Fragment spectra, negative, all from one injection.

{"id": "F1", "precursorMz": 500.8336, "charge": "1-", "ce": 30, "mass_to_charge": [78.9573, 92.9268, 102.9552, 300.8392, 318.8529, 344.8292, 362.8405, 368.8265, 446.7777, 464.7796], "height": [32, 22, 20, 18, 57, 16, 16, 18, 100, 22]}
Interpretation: Likely inorganic or metal-containing ion. RT = 1.1 min

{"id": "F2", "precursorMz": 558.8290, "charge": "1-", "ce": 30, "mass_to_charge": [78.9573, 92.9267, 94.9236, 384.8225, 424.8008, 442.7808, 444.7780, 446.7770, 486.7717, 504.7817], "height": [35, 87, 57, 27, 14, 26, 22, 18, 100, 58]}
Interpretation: Likely inorganic or metal-containing ion. RT = 1.1 min

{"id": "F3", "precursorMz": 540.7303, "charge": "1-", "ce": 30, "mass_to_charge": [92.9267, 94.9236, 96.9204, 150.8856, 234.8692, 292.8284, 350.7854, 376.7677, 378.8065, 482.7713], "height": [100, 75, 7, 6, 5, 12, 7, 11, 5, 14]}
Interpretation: Likely inorganic or metal-containing ion. RT = 1.1 min

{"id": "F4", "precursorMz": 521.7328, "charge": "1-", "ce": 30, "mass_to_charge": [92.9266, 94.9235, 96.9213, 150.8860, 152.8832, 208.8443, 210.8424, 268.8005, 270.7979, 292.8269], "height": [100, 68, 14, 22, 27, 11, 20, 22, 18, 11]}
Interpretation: Likely inorganic or metal-containing ion. RT = 1.1 min

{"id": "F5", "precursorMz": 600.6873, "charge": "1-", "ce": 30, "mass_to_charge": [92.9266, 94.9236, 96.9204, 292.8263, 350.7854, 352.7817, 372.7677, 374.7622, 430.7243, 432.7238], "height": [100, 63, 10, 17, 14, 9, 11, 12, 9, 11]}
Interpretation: Likely inorganic or metal-containing ion. RT = 1.1 min

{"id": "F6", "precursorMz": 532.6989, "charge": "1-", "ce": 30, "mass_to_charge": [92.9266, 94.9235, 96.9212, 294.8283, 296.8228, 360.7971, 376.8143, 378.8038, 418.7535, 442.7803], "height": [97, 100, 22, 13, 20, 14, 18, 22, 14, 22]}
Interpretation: Likely inorganic or metal-containing ion. RT = 1.1 min

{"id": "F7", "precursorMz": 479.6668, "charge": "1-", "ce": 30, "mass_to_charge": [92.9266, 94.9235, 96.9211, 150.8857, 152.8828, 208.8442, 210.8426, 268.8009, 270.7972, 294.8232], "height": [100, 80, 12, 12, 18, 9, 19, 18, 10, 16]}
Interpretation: Likely inorganic or metal-containing ion. RT = 1.2 min

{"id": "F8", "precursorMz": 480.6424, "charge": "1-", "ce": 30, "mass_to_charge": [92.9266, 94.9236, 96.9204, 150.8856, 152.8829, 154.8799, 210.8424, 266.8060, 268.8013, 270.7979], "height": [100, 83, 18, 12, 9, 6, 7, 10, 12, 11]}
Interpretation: Likely inorganic or metal-containing ion. RT = 1.2 min

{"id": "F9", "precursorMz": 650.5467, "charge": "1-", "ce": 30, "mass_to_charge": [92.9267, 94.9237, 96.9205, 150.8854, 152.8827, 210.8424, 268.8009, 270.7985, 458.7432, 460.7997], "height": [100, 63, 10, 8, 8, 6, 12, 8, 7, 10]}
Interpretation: Likely inorganic or metal-containing ion. RT = 1.2 min

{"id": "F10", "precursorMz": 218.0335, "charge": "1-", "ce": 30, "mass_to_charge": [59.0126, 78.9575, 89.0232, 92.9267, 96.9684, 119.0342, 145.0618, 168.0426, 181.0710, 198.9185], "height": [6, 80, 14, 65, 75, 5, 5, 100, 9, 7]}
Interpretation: Not annotated. RT = 1.2 min

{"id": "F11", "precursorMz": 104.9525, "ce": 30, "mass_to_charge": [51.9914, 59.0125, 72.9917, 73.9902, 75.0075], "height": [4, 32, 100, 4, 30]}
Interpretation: No annotation. RT = 1.4 min

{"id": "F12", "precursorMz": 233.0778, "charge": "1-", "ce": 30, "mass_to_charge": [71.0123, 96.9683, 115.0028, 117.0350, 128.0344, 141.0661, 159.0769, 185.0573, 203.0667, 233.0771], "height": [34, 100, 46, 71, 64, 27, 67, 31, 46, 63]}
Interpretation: Ion formula probably C8H13N2O6-. RT = 1.4 min.
Structure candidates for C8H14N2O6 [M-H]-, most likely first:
0.10 H-glu-ser-oh, NC(CCC(=O)O)C(=O)NC(CO)C(=O)O
0.08 NC(CCC(=O)NC(CO)C(=O)O)C(=O)O
0.82 not listed
Peak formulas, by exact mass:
115.0028 = C4H3O4- loss of C4H10N2O2
128.0344 = C5H6NO3- loss of C3H7NO3
141.0661 = C6H9N2O2- loss of C2H4O4
159.0769 = C6H11N2O3- loss of C2H2O3
203.0667 = C7H11N2O5- loss of CH2O
233.0771 = precursor

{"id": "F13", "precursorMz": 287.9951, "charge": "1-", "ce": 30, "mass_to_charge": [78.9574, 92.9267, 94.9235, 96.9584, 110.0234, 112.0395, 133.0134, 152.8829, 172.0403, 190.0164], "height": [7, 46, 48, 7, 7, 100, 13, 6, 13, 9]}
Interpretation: Not annotated. RT = 1.5 min

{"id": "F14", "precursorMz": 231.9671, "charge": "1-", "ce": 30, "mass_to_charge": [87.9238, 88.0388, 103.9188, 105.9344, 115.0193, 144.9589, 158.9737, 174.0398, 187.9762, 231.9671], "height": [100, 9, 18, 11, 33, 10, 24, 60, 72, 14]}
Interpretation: Likely inorganic or metal-containing ion. RT = 1.7 min

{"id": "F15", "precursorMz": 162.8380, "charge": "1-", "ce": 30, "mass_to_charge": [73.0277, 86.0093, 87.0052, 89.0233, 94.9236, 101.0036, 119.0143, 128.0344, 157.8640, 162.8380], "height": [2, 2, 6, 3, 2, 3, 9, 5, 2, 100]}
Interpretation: Not annotated. RT = 1.9 min

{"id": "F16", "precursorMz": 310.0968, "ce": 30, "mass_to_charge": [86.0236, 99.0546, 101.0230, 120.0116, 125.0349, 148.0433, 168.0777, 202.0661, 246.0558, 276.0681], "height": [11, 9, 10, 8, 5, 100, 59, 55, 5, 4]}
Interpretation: Likely formula C11H21NO7S ([M-H]-, ion C11H20NO7S-). This scan alone may not settle the call. RT = 1.9 min.
Peak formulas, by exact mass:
86.0236 = C3H4NO2-
101.0230 = C4H5O3-
120.0116 = C3H6NO2S- loss of C8H14O5
148.0433 = C5H10NO2S- loss of C6H10O5
168.0777 = C9H12O3-•

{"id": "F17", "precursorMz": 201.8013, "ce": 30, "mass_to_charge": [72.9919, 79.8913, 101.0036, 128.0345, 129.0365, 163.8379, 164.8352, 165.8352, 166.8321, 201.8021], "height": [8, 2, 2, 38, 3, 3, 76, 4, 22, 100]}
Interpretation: Unknown. RT = 2.0 min

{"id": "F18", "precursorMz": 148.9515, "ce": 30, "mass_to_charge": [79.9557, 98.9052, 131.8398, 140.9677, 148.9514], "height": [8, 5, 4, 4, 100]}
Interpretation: Likely inorganic or metal-containing ion. RT = 2.0 min

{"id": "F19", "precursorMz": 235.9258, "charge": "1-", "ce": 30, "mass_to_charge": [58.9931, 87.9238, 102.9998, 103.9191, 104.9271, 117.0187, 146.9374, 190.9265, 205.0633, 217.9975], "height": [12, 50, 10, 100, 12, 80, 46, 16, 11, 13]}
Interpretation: Likely inorganic or metal-containing ion. RT = 2.2 min

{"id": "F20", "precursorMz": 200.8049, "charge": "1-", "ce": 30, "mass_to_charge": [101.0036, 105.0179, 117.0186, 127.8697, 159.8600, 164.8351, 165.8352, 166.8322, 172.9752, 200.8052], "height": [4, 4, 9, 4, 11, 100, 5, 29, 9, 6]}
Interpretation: Likely inorganic or metal-containing ion. The spectrum may be mixed. RT = 2.2 min

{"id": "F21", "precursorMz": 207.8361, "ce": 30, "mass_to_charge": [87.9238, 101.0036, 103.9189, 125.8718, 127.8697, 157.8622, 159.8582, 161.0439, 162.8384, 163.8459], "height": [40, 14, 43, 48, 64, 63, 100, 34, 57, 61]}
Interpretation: Likely inorganic or metal-containing ion. RT = 2.2 min

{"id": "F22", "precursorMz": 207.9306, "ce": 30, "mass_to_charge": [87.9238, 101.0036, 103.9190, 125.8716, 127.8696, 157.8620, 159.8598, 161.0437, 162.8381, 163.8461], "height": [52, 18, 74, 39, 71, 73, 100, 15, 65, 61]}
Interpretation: Likely inorganic or metal-containing ion. RT = 2.8 min

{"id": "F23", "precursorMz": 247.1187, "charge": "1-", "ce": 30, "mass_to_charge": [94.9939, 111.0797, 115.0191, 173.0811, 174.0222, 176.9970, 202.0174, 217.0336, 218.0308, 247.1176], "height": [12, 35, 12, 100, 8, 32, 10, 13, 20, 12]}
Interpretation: Composition C11H19O6-; not identified further. RT = 8.2 min

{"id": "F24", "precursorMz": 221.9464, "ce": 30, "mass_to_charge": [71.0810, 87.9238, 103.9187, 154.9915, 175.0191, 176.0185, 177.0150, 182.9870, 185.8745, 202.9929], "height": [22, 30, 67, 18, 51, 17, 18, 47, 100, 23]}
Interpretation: Likely inorganic or metal-containing ion. RT = 9.0 min

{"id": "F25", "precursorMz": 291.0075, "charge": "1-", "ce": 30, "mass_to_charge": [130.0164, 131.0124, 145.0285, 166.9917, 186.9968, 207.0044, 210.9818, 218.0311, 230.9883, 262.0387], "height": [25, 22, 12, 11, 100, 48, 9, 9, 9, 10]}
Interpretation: Formula candidates: C12H7N2O5S-, score 0.15. RT = 10.2 min

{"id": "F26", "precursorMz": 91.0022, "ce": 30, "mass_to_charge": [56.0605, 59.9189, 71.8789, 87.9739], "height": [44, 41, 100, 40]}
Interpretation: Likely inorganic or metal-containing ion. RT = 12.2 min

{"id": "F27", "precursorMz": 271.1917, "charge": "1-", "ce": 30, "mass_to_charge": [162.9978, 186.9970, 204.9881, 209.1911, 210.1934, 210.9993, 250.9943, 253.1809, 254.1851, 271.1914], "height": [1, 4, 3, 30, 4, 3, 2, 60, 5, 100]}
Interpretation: Ion formula probably C15H27O4-. The call may need more than this one scan. RT = 15.5 min

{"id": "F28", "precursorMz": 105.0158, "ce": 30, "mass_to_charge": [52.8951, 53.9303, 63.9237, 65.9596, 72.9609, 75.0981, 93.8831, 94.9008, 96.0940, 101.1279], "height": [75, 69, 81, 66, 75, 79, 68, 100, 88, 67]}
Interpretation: Likely inorganic or metal-containing ion. RT = 16.4 min

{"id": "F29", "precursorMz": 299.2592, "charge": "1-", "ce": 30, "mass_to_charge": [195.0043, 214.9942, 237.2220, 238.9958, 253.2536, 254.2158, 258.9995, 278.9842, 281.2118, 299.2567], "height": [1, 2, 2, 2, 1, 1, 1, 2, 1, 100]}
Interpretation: Ion formula probably C18H35O3-. RT = 17.1 min

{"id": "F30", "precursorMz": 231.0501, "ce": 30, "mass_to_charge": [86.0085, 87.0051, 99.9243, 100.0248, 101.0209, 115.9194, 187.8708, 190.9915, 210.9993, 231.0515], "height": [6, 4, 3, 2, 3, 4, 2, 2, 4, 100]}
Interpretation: Unassigned. RT = 17.5 min

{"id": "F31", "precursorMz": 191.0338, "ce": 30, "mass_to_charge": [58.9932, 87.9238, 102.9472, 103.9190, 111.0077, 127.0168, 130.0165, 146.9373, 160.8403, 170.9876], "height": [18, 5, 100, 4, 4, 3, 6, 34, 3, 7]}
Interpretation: Ion formula probably C10H7O4-. This ion alone may not settle the call. Some main peaks are unassigned, so the spectrum may be mixed. The spectrum may be mixed. RT = 18.4 min

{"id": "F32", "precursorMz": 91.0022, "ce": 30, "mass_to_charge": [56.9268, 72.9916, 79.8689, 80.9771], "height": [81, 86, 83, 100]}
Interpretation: Likely inorganic or metal-containing ion. RT = 20.8 min

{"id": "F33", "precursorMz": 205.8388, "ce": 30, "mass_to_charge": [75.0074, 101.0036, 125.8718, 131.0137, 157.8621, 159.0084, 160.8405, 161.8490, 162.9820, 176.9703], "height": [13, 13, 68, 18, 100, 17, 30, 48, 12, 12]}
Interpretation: Neutral losses: HPO3 to 125.8718. RT = 21.7 min

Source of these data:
Source: Homo sapiens
Instrument: Agilent 6545 QTOF
Study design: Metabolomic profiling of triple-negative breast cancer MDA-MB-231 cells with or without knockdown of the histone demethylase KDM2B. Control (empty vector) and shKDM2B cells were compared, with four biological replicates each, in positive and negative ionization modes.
Genotype: KDM2B knockdown (shKDM2B)
Extract: 80% methanol
Strain: MDA-MB-231
Material: breast cancer cells
Run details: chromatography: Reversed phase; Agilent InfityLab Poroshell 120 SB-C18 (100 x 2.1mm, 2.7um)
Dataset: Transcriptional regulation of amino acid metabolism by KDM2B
